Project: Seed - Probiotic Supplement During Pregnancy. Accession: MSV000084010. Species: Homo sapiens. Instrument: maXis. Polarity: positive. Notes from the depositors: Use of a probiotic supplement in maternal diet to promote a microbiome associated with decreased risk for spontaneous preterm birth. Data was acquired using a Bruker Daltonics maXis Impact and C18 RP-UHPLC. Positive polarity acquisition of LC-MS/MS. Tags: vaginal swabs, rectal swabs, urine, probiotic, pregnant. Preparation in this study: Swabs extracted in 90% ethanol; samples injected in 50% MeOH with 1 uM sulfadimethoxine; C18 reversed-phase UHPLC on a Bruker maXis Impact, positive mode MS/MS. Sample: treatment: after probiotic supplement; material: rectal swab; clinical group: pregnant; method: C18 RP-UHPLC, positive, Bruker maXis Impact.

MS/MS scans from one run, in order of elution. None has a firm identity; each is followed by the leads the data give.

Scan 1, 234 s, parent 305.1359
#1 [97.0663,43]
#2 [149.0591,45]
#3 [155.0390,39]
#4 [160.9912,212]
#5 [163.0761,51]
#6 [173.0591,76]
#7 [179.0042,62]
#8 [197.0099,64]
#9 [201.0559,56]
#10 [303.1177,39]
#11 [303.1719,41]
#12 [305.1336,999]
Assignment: Ion formula probably C15H22NaO5+. A better scan would help confirm this.

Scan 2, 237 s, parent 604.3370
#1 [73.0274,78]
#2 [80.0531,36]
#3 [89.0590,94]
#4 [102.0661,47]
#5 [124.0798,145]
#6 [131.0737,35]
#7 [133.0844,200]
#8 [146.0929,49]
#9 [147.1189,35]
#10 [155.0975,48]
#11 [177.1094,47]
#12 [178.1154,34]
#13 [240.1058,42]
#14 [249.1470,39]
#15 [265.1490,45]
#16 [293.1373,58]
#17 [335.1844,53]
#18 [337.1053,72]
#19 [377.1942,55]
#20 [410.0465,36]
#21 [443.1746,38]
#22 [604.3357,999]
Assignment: By mass alone: 89.0590 C4H9O2+, 73.0274 C3H5O2+. Commonly read as 89.0590 (polyethylene glycol unit), though other structures fit.

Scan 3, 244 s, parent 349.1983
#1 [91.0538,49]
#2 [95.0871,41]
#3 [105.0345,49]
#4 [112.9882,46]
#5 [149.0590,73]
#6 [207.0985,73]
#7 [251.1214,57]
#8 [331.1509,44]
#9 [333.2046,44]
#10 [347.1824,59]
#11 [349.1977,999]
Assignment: Ion formula probably C18H30NaO5+. Another ion of the same compound would help confirm this. Confidence 0.73.
Annotated peaks: 349.1977 C18H30NaO5+ (precursor); 207.0985 C10H16NaO3+; 112.9882 C4HO4+; 105.0345 C7H5O+; 95.0871 C7H11+

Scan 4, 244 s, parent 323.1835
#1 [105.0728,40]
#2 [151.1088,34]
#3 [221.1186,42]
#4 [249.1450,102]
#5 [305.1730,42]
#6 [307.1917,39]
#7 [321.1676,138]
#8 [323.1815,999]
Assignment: Ion formula probably C16H28NaO5+. A better scan would help confirm this. Confidence 0.76.
Annotated peaks: 323.1815 C16H28NaO5+ (precursor); 305.1730 C16H26NaO4+ (loss of H2O); 249.1450 C13H22NaO3+ (loss of C3H6O2); 221.1186 C13H17O3+; 151.1088 C8H16NaO+

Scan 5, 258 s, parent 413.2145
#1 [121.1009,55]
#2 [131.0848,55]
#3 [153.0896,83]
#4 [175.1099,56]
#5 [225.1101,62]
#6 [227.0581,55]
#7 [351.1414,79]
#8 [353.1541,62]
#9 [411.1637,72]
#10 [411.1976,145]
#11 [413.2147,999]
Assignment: Ion formula probably C19H34NaO8+. Another ion of the same compound would help confirm this. Confidence 0.67.
Annotated peaks: 413.2147 C19H34NaO8+ (precursor); 353.1541 C16H26NaO7+ (loss of C3H8O); 227.0581 C10H11O6+; 175.1099 C10H16NaO+; 121.1009 C9H13+

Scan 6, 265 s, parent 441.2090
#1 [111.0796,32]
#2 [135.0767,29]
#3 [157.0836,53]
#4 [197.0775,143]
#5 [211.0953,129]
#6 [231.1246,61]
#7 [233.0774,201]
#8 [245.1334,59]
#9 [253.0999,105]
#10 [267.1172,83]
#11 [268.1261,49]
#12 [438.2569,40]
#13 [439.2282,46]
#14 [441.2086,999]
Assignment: Ion formula probably C20H34NaO9+.
Annotated peaks: 441.2086 C20H34NaO9+ (precursor); 233.0774 C11H14NaO4+; 231.1246 C11H19O5+; 197.0775 C8H14NaO4+; 157.0836 C6H14NaO3+; 135.0767 C7H12NaO+

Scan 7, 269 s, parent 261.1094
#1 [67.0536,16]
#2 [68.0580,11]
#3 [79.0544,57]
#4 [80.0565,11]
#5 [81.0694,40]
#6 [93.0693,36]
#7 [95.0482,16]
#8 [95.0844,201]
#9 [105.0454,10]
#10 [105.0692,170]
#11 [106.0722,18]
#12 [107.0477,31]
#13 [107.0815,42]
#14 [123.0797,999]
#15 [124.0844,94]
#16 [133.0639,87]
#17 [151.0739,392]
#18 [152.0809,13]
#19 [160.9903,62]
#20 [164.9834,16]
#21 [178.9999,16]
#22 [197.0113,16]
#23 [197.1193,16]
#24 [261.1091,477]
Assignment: Ion formula probably C13H18NaO4+. Confidence 0.69.
Ranked candidates for C13H18O4 [M+Na]+: 9% CC(C)C(=O)OC1(C)C2CC3CC2C(=O)OC31; 8% CC(C)C(=O)OC1(C)C2CC3C(=O)OC1C3C2; 8% CC(C)C(=O)OC1C2CCC3C(C2)C(=O)OC31; 5% CC(C)C(=O)OC1CC2CC1C1COC(=O)C21; 70% something else
Annotated peaks: 261.1091 C13H18NaO4+ (precursor); 79.0544 C6H7+

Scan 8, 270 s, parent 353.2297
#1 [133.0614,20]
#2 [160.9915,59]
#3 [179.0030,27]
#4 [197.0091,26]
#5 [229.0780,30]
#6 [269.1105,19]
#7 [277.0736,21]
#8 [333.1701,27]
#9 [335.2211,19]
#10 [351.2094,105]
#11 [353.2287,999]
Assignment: Ion formula probably C18H34NaO5+. A better scan would help confirm this.

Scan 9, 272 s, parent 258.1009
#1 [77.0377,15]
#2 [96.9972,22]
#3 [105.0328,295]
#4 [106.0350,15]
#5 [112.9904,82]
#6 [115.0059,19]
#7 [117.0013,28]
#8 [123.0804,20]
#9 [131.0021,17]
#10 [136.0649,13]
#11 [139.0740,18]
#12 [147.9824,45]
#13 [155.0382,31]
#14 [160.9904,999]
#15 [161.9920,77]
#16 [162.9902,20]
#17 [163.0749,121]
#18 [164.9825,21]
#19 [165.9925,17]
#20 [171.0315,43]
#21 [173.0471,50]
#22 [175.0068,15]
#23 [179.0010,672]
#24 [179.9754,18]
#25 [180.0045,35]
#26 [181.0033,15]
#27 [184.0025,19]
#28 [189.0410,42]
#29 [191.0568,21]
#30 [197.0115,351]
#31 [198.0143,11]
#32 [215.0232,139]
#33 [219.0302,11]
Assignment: Reads as metal adduct ion. Confidence 0.55.

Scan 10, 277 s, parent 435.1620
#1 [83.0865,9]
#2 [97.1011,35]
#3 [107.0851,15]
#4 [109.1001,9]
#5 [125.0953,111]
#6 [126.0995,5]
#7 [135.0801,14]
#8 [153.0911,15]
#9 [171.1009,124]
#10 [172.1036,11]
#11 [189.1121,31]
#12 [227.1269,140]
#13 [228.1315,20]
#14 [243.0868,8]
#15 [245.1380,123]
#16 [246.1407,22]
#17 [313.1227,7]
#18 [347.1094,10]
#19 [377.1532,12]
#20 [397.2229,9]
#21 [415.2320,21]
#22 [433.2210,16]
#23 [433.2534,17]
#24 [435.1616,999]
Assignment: Ion formula probably C20H28NaO9+. A better scan would help confirm this. Confidence 0.68.
Annotated peaks: 435.1616 C20H28NaO9+ (precursor); 377.1532 C18H26NaO7+ (loss of C2H2O2); 313.1227 C13H22NaO7+; 189.1121 C9H17O4+; 153.0911 C9H13O2+; 97.1011 C7H13+; 83.0865 C6H11+

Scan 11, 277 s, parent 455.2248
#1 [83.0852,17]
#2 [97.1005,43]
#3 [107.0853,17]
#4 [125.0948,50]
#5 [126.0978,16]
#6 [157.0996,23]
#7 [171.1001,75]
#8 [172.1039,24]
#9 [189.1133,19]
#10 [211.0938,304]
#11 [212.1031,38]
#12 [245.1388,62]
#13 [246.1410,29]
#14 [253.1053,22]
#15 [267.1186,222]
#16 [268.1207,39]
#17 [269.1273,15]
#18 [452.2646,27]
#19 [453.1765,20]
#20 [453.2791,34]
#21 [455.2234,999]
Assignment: Ion formula probably C21H36NaO9+.
Annotated peaks: 455.2234 C21H36NaO9+ (precursor); 267.1186 C12H20NaO5+; 211.0938 C9H16NaO4+; 189.1133 C9H17O4+; 107.0853 C8H11+; 97.1005 C7H13+; 83.0852 C6H11+

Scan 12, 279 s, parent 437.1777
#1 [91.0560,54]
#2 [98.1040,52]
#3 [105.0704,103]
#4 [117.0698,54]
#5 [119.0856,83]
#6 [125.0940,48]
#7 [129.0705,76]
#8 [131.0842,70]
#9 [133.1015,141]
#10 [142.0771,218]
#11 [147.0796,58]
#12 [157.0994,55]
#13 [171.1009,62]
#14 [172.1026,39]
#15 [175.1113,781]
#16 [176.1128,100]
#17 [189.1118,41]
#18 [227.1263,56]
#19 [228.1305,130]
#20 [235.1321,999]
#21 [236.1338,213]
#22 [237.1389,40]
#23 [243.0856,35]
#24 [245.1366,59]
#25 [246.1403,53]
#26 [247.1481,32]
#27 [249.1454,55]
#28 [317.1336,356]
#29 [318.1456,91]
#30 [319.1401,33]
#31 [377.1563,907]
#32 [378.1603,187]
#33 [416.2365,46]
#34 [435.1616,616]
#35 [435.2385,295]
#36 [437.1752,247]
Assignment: Ion formula probably C20H30NaO9+. Confidence 0.72.
Annotated peaks: 437.1752 C20H30NaO9+ (precursor); 377.1563 C18H26NaO7+ (loss of C2H4O2); 317.1336 C16H22NaO5+; 249.1454 C13H22NaO3+; 189.1118 C9H17O4+; 133.1015 C10H13+; 129.0705 C10H9+; 125.0940 C6H14NaO+; 119.0856 C9H11+; 117.0698 C9H9+; 105.0704 C8H9+; 91.0560 C7H7+

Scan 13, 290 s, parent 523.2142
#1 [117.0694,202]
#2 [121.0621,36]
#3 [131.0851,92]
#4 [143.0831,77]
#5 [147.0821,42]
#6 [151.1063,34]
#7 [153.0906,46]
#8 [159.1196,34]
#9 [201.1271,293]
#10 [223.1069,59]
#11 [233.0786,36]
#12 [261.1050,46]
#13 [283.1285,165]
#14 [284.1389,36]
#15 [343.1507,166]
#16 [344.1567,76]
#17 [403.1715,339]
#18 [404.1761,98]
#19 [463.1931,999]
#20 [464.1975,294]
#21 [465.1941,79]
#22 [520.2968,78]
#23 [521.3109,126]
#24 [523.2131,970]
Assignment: C24H36NaO11+; most likely C24H36O11 as [M+Na]+. No structure assigned. Confidence 0.90.
Annotated peaks: 523.2131 C24H36NaO11+ (precursor); 463.1931 C22H32NaO9+ (loss of C2H4O2); 343.1507 C18H24NaO5+; 283.1285 C16H20NaO3+; 147.0821 C10H11O+

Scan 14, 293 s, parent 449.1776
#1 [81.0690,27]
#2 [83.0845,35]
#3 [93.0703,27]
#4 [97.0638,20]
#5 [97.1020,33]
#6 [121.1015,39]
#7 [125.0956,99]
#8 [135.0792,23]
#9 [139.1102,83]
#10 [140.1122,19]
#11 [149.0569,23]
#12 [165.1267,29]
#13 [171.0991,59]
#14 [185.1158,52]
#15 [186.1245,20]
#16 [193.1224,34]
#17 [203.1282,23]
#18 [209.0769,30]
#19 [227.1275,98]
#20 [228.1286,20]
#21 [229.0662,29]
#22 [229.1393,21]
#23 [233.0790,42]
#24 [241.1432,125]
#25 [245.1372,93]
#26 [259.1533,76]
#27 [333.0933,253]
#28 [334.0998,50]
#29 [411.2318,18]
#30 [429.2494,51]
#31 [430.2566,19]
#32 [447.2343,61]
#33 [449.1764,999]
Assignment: Ion formula probably C21H30NaO9+. A better scan would help confirm this. Confidence 0.71.
Annotated peaks: 449.1764 C21H30NaO9+ (precursor); 333.0933 C15H18NaO7+; 229.1393 C10H22NaO4+; 209.0769 C9H14NaO4+; 203.1282 C10H19O4+; 171.0991 C7H16NaO3+; 149.0569 C7H10NaO2+; 121.1015 C9H13+; 97.1020 C7H13+; 93.0703 C7H9+; 83.0845 C6H11+

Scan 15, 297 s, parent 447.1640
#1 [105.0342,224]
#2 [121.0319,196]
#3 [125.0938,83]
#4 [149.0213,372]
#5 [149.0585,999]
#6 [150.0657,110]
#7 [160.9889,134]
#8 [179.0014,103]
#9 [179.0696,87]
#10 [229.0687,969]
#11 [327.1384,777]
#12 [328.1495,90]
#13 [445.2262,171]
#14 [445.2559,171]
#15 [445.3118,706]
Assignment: Ion formula probably C23H27O9+. A better scan would help confirm this.

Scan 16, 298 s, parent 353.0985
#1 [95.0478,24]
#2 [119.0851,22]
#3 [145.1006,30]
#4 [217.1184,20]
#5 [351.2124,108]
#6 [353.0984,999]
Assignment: Ion formula probably C18H18NaO6+. A better scan would help confirm this.
